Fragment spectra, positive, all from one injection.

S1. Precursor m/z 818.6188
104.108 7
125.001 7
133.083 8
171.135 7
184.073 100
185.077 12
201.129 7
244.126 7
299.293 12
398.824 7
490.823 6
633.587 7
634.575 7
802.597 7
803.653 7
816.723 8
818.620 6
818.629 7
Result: Small ions: 104.108 C5H14NO+. No formula scored well. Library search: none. Retention time: 8.8 min.

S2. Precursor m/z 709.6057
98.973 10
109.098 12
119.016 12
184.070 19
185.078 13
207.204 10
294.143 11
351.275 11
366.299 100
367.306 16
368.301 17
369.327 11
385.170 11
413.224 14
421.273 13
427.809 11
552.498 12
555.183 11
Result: Tentative composition C40H82N2NaO6+. This ion alone may not settle the call. Confidence 0.52. Retention time: 7.8 min.
Peaks: m/z 185.078 C7H14NaO4+; m/z 369.327 C25H41N2+

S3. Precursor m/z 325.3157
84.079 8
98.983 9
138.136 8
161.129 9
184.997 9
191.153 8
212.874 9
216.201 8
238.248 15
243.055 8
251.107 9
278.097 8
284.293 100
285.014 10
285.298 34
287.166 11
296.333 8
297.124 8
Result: No formula scored well. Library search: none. Retention time: 10.2 min.

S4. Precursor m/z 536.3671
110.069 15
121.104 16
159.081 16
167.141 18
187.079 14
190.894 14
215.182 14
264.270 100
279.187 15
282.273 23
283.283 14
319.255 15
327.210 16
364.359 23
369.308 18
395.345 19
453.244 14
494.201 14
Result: Losses from the precursor: C2H8NO4P to 395.345. No formula scored well. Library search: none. Retention time: 8.3 min.

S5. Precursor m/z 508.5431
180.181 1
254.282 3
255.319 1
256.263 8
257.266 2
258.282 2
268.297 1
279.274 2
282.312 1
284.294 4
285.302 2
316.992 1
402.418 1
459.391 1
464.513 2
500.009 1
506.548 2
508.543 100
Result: Tentative composition C34H70NO+. A better scan would help confirm this. Retention time: 10.4 min.

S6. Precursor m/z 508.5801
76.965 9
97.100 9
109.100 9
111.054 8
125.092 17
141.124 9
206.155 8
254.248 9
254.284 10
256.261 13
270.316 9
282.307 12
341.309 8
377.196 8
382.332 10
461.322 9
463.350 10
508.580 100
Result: Tentative composition C35H74N+. A better scan would help confirm this. Retention time: 9.4 min.

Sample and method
Instrument: maXis
Run type: medium control
Study: Bicarbonate and Pseudomonas 3D
